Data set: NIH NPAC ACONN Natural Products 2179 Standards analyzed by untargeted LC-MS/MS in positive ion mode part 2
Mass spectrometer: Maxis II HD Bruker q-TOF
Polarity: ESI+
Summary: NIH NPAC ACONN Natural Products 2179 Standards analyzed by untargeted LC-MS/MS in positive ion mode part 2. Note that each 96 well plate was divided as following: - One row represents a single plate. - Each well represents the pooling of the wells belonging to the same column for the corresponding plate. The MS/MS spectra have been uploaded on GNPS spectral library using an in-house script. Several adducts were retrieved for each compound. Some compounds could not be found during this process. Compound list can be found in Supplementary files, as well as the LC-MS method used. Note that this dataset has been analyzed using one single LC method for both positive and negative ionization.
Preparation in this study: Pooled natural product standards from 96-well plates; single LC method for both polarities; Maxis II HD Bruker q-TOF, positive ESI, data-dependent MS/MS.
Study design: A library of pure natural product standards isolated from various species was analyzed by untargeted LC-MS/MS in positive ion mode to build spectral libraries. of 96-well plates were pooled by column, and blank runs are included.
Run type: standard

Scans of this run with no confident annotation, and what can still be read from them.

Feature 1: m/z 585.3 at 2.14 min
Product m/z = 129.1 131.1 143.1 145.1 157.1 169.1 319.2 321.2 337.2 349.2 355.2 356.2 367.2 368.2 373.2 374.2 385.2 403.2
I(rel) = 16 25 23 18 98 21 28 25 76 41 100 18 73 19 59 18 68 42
Composition C29H45O12+; not identified further.

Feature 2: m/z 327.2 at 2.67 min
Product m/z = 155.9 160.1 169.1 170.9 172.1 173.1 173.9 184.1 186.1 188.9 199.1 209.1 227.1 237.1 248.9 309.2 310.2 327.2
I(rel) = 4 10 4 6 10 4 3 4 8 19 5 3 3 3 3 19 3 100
[M+H]+ of C20H26N2O2; best candidate, uncertain: hydroquinidine, CCC1CN2CCC1CC2C(O)c1ccnc2ccc(OC)cc12.

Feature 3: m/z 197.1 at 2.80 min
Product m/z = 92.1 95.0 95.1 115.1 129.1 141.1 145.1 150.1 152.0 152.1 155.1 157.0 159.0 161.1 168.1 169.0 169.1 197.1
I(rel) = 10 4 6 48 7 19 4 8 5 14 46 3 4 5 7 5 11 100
Ion formula probably C13H9O2+.

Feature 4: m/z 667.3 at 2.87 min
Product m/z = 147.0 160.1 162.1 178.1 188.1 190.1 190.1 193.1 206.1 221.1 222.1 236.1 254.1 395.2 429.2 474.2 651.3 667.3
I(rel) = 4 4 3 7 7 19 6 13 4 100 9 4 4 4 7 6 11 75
[M+H]+ of C35H42N2O11; best candidate, uncertain: Syrosingopine, CCOC(=O)Oc1c(OC)cc(C(=O)OC2CC3CN4CCc5c([nH]c6cc(OC)ccc56)C4CC3C(C(=O)OC)C2OC)cc1OC. (p = 0.58).
Ranked candidates for C35H42N2O11 [M+H]+: 0.58 Syrosingopine, CCOC(=O)Oc1c(OC)cc(C(=O)OC2CC3CN4CCc5c([nH]c6cc(OC)ccc56)C4CC3C(C(=O)OC)C2OC)cc1OC; 0.42 not listed

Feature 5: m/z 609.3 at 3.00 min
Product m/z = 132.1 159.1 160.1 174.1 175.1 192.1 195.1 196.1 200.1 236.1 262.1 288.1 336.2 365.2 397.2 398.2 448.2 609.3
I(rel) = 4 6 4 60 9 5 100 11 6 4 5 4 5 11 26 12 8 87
Likely Reserpine, COC(=O)C1C2CC3c4[nH]c5cc(OC)ccc5c4CCN3CC2CC(OC(=O)c2cc(OC)c(OC)c(OC)c2)C1OC (C33H40N2O9, [M+H]+). (p = 0.78).
Ranked candidates for C33H40N2O9 [M+H]+: 0.78 Reserpine, COC(=O)C1C2CC3c4[nH]c5cc(OC)ccc5c4CCN3CC2CC(OC(=O)c2cc(OC)c(OC)c(OC)c2)C1OC; 0.09 Methoserpidine, COC(=O)C1C2CC3c4[nH]c5ccc(OC)cc5c4CCN3CC2CC(OC(=O)c2cc(OC)c(OC)c(OC)c2)C1OC; 0.13 not listed
